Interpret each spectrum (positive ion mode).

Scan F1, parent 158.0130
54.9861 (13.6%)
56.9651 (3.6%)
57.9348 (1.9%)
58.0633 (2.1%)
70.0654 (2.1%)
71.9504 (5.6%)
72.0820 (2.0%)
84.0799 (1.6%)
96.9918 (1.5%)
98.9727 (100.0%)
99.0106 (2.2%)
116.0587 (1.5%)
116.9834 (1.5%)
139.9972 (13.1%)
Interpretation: Reads as inorganic or metal-containing ion. Estimated probability 0.80. Observed at 0.1 min.

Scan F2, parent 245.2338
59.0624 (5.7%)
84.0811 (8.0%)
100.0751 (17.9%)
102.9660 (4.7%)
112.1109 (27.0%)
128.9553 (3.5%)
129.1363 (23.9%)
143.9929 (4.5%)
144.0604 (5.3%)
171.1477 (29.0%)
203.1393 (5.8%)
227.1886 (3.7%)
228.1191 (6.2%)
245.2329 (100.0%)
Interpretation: Fragments with one fitting formula: 112.1109 C7H14N+, 84.0811 C5H10N+. Commonly read as 84.0811 (lysine or pipecolate immonium), though other structures fit. Observed at 0.1 min.

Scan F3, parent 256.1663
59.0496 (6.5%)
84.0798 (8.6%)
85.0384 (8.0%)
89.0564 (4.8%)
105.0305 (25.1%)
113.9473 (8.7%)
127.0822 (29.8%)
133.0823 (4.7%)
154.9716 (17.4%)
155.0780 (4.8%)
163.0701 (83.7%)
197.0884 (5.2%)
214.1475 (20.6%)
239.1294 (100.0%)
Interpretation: Fragments with one fitting formula: 84.0798 C5H10N+, 59.0496 C3H7O+. Observed at 0.2 min.

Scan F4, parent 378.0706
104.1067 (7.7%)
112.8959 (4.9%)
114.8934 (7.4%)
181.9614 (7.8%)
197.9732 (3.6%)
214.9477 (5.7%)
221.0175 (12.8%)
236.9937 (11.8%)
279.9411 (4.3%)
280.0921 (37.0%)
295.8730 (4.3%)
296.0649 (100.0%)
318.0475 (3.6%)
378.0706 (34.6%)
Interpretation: Precursor loses H3PO4 to 280.0921. Fragments with one fitting formula: 104.1067 C5H14NO+. Candidate ion formulas, none certain: C12H17N3O9P+ (score 0.11, explains 65%). Observed at 0.4 min.

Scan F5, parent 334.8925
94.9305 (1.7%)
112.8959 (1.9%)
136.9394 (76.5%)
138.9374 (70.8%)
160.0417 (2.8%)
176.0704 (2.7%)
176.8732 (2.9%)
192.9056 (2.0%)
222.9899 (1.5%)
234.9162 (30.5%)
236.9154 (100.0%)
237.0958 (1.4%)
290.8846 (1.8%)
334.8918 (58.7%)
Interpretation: Reads as inorganic or metal-containing ion. Estimated probability 0.80. Observed at 0.4 min.

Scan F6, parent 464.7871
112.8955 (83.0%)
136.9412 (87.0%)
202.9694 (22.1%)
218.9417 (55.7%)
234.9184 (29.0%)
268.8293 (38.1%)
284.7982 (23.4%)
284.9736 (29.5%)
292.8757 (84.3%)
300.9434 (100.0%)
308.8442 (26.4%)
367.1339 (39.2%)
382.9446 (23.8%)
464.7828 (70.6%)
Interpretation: Reads as inorganic or metal-containing ion. Estimated probability 0.80. Observed at 0.4 min.

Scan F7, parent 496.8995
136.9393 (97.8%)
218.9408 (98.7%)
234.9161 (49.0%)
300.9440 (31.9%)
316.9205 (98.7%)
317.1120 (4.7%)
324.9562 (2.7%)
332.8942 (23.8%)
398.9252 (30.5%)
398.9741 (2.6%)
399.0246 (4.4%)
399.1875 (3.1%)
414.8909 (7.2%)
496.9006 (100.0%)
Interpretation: Reads as inorganic or metal-containing ion. Estimated probability 0.80. Observed at 0.4 min.

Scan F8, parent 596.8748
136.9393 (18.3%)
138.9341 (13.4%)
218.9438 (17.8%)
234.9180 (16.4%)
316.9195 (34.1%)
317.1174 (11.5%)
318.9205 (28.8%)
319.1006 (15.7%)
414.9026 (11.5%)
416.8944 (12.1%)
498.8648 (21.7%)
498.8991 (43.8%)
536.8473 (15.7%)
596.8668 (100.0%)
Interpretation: Reads as inorganic or metal-containing ion. Estimated probability 0.80. Observed at 0.4 min.

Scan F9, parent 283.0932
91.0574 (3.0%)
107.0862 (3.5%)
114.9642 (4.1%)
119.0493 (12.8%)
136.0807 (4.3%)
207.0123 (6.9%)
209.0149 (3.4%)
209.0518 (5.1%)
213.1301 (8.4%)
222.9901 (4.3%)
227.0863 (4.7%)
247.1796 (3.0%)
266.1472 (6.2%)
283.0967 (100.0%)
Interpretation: Fragments with one fitting formula: 107.0862 C8H11+. Observed at 0.5 min.

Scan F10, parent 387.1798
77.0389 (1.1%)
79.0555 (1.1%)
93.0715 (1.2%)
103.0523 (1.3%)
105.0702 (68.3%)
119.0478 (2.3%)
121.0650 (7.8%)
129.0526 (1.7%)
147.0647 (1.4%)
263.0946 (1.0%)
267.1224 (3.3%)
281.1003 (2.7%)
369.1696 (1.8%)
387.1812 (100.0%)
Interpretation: C22H27O6+; most likely C22H26O6 as [M+H]+. No structure assigned. Estimated probability 0.90. Observed at 0.5 min.
Annotated peaks: 105.0702 C8H9+; 121.0650 C8H9O+; 267.1224 C14H19O5+; 387.1812 C22H27O6+ precursor
Candidates for C22H26O6 [M+H]+, with the chance of each: Cc1ccc(C2OC3COC(c4ccc(C)cc4)OC3C(C(O)CO)O2)cc1 (0.51); Cc1ccc(C2OCC(C3OC(c4ccc(C)cc4)OC3C(O)CO)O2)cc1 (0.05); Cc1ccc(C2OCC(C(O)C(O)C3COC(c4ccc(C)cc4)O3)O2)cc1 (0.04); other (0.40)

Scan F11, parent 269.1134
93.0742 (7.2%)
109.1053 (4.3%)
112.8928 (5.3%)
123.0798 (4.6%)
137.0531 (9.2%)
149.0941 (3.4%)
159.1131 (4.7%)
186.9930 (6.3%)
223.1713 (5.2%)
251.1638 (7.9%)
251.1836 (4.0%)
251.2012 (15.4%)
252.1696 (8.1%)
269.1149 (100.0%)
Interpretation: No confident match or formula. Observed at 0.5 min.

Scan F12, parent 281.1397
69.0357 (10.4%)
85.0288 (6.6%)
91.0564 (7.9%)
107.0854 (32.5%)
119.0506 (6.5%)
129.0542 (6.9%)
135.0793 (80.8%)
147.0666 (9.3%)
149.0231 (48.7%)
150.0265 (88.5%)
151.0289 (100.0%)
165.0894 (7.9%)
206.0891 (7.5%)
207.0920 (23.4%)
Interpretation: Fragments with one fitting formula: 107.0854 C8H11+, 85.0288 C4H5O2+. Observed at 0.5 min.

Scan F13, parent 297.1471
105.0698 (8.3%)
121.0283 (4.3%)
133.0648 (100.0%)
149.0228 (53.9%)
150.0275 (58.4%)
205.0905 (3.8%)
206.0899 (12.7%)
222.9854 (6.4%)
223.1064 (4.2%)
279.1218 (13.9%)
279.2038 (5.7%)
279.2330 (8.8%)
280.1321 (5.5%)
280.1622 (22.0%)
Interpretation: Best ion formula, uncertain: C14H21N2O5+. The call may need more than this one scan. Estimated probability 0.61. Observed at 0.5 min.
Annotated peaks: 105.0698 C8H9+; 121.0283 C7H5O2+; 133.0648 C9H9O+; 149.0228 C8H5O3+; 223.1064 C11H15N2O3+ (loss of C3H6O2)

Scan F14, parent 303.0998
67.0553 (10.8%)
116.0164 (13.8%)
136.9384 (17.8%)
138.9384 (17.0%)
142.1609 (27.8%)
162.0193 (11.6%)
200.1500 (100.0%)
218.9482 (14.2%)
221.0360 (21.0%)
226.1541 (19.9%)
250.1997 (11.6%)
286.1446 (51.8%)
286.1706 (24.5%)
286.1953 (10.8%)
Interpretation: Fragments with one fitting formula: 67.0553 C5H7+. Observed at 0.5 min.

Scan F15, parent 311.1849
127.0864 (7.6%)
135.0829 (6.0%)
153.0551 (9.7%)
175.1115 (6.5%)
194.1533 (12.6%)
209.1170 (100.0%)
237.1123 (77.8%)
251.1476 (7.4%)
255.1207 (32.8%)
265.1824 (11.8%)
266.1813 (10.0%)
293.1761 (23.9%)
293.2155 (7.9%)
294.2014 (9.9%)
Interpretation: Precursor loses C4H8 to 255.1207. Fragments with one fitting formula: 153.0551 C8H9O3+. Observed at 0.5 min.

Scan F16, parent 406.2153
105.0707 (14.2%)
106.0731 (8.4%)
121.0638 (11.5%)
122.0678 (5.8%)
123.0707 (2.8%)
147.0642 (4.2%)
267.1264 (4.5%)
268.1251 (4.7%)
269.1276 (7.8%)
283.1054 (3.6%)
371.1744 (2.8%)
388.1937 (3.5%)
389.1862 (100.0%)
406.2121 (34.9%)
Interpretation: Fragments with one fitting formula: 105.0707 C8H9+. Candidate ion formulas, none certain: C24H28N3O3+ (score 0.20, explains 77%). Observed at 0.6 min.

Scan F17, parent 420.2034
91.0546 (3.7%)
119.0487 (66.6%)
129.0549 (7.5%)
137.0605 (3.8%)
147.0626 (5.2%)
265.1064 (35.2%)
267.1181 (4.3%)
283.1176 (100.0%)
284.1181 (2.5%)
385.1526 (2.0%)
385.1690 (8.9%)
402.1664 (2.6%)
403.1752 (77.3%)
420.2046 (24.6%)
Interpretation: Precursor loses NH3 to 403.1752. Observed at 0.6 min.

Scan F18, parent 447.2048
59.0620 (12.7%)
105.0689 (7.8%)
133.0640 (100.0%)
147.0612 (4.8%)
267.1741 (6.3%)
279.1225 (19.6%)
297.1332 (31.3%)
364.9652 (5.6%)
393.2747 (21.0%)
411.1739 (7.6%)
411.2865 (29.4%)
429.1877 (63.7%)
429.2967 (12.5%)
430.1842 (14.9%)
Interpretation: C24H31O8+; most likely C24H30O8 as [M+H]+. No structure assigned. Estimated probability 0.87. Observed at 0.6 min.
Annotated peaks: 105.0689 C8H9+; 133.0640 C9H9O+; 267.1741 C19H23O+; 279.1225 C15H19O5+; 297.1332 C15H21O6+; 429.1877 C24H29O7+ (loss of H2O)

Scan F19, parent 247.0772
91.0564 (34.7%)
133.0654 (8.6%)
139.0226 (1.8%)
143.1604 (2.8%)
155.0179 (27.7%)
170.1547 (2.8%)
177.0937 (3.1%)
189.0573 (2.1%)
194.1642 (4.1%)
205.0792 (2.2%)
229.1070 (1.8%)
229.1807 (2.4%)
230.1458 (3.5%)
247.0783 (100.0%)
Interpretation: Best ion formula, uncertain: C14H15O2S+. Observed at 0.6 min.

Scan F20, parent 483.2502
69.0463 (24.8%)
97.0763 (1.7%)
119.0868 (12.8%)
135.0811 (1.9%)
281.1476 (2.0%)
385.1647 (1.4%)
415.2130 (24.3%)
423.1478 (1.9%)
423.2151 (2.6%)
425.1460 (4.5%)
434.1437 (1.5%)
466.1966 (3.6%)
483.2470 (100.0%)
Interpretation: Fragments with one fitting formula: 135.0811 C9H11O+, 97.0763 C5H9N2+. Observed at 0.6 min.

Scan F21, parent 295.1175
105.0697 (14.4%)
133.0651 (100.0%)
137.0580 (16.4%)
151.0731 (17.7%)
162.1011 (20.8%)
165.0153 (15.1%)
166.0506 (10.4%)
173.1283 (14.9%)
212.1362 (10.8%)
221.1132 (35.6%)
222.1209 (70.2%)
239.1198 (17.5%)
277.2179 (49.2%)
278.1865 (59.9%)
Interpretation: Precursor loses C6H10O5 to 133.0651. Fragments with one fitting formula: 105.0697 C8H9+. Observed at 0.8 min.

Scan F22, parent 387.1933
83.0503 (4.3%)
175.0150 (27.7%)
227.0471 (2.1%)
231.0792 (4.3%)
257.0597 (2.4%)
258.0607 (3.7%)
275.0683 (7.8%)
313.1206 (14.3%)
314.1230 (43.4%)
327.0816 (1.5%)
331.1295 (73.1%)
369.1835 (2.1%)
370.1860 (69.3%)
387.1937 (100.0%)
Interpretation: Best ion formula, uncertain: C21H27N2O5+. This scan alone may not settle the call. Estimated probability 0.60. Observed at 0.8 min.
Annotated peaks: 331.1295 C17H19N2O5+ (loss of C4H8); 370.1860 C21H26N2O4+•; 387.1937 C21H27N2O5+ precursor

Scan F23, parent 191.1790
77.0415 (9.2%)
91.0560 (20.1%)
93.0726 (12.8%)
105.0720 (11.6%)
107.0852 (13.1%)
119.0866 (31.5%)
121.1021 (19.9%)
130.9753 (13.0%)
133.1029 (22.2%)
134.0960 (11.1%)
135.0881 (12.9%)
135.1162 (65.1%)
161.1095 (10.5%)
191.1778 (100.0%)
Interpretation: The ion is C14H23+. This scan alone may not settle the call. Estimated probability 0.96. Observed at 0.8 min.
Annotated peaks: 107.0852 C8H11+ (loss of C6H12); 119.0866 C9H11+ (loss of C5H12); 121.1021 C9H13+ (loss of C5H10); 135.1162 C10H15+ (loss of C4H8); 191.1778 C14H23+ precursor

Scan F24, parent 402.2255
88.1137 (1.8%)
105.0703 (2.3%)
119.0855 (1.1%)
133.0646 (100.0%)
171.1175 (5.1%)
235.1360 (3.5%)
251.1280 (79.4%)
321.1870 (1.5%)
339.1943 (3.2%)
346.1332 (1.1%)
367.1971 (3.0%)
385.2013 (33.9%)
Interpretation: Best ion formula, uncertain: C23H32NO5+. Estimated probability 0.67. Observed at 0.9 min.
Annotated peaks: 133.0646 C9H9O+; 171.1175 C13H15+; 251.1280 C14H19O4+; 385.2013 C23H29O5+ (loss of NH3)

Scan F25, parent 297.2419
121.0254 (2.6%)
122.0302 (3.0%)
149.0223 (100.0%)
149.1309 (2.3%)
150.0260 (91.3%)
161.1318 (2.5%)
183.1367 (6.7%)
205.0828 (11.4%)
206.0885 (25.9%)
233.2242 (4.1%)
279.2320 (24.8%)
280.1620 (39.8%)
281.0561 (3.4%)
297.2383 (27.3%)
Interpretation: Best ion formula, uncertain: C18H33O3+. The call may need more than this one scan. Some main peaks are unassigned, so the spectrum may be mixed. Observed at 0.9 min.

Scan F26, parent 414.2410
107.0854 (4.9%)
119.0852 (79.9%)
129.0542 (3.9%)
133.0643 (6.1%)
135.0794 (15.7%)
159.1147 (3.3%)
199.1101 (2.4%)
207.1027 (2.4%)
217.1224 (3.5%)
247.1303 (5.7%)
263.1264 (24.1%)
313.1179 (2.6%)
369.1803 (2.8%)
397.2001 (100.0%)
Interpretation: Fragments with one fitting formula: 119.0852 C9H11+. Candidate ion formulas, none certain: C21H37NO5P+ (score 0.18, explains 90%). Observed at 0.9 min.

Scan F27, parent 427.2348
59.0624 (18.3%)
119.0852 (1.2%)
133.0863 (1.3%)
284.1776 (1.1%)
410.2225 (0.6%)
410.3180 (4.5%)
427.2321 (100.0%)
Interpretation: Fragments with one fitting formula: 133.0863 C6H13O3+, 119.0852 C9H11+. Observed at 0.9 min.

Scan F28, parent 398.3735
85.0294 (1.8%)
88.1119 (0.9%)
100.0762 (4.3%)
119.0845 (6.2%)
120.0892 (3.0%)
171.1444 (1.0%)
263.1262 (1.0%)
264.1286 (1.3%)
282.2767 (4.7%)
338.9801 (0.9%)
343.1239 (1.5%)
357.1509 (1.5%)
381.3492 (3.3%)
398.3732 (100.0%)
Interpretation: Fragments with one fitting formula: 100.0762 C5H10NO+, 88.1119 C5H14N+, 85.0294 C4H5O2+. Observed at 0.9 min.

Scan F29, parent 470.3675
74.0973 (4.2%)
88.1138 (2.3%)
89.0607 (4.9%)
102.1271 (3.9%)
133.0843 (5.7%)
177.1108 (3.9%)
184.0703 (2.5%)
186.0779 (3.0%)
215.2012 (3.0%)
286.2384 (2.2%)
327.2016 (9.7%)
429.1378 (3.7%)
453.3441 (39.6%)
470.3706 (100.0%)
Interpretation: Best ion formula, uncertain: C23H52NO8+. This scan alone may not settle the call. Estimated probability 0.59. Observed at 1.0 min.
Annotated peaks: 89.0607 C4H9O2+; 215.2012 C13H27O2+; 327.2016 C14H31O8+; 453.3441 C23H49O8+ (loss of NH3); 470.3706 C23H52NO8+ precursor
Candidates for C23H48O8 [M+NH4]+, with the chance of each: CCCCCCCCCOCCOCCOCCOCCOCCOCCOCCO (0.20); other (0.80)

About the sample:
Organism or sample type: Homo sapiens
This injection: material: HuH-7_Lok liver cell line cells; genotype: PNPLA3 I148M variant overexpression; strain: HuH-7_Lok; medium: delipidated serum DMEM; dose: 200 µM oleate for 24 h; treatment: BSA-oleate
Dataset: Metabolomics Workbench ST000679 - GNPS - Functional genomics study on Non Alcoholic fatty liver disease (NAFLD) - part II
Keywords: Metabolomics Workbench, ST000679, MS analysis
